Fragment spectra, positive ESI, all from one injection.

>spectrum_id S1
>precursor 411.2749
273.1865: 100%
189.1642: 65% [C14H21+]
187.1482: 63% [C14H19+]
213.1649: 62% [C16H21+ (loss of C7H18O6)]
311.1622: 60%
145.1012: 46% [C11H13+]
147.1171: 36% [C11H15+]
159.1173: 34% [C12H15+]
161.1328: 33% [C12H17+]
123.0446: 33%
255.1747: 29%
274.1881: 27%
131.0858: 23% [C10H11+]
237.1652: 22%
-> C23H39O6+; most likely C23H38O6 as [M+H]+. No structure assigned. Confidence 0.75. RT = 291 s.
Candidates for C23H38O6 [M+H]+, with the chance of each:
  CCC(C)C(=O)OC1CCCC2C=CC(C)C(CCC(O)CC(O)CC(=O)O)C21, p=0.19
  CCC(C)C(=O)OC1CC(C)CC2C=CCC(CCC(O)CC(O)CC(=O)O)C21, p=0.13
  CCCC(=O)OC1CC(C)CC2C=CC(C)C(CCC(O)CC(O)CC(=O)O)C21, p=0.05
  none of these, p=0.63

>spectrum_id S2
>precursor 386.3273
159.1177: 100% [C12H15+]
185.1333: 88% [C14H17+]
211.1491: 47% [C16H19+ (loss of C6H25NO4)]
143.0861: 26% [C11H11+]
157.1021: 24% [C12H13+]
145.1015: 18% [C11H13+]
229.1590: 16%
183.1171: 14% [C14H15+]
169.1018: 13% [C13H13+]
209.1344: 12%
235.1491: 10%
225.1647: 10%
155.0853: 10% [C12H11+]
131.0861: 9% [C10H11+]
-> Ion formula C22H44NO4+; adduct and structure open. A better scan would help confirm this. Confidence 0.96. RT = 293 s

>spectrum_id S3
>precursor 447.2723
345.2050: 100% [C19H30NaO4+ (loss of C5H10O2)]
447.2732: 92% [C24H40NaO6+ (precursor)]
346.2078: 21%
186.1253: 6%
123.0810: 4%
347.2130: 3%
-> Best ion formula, uncertain: C24H40NaO6+. Confidence 0.77. RT = 319 s.
Candidates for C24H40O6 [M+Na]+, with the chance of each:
  CCC(C)C(=O)OC1CC(C)CC2C=CC(C)C(CCC(O)CC(O)CC(=O)O)C21, p=0.16
  CCC(C)C(=O)OC1CCCC2C=CC(C)C(CCC(O)CC(O)CC(=O)OC)C21, p=0.08
  CCC(C)C(=O)OC1CC(C)CC2C=CCC(CCC(O)CC(O)CC(=O)OC)C21, p=0.04
  none of these, p=0.72

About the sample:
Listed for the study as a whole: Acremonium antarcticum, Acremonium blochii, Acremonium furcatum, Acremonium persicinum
Acquired on: impact HD
Preparation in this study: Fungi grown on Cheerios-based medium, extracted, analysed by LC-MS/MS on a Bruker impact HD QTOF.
Medium: Cheerios-based medium
Method: LC-MS/MS, Bruker impact HD
Title: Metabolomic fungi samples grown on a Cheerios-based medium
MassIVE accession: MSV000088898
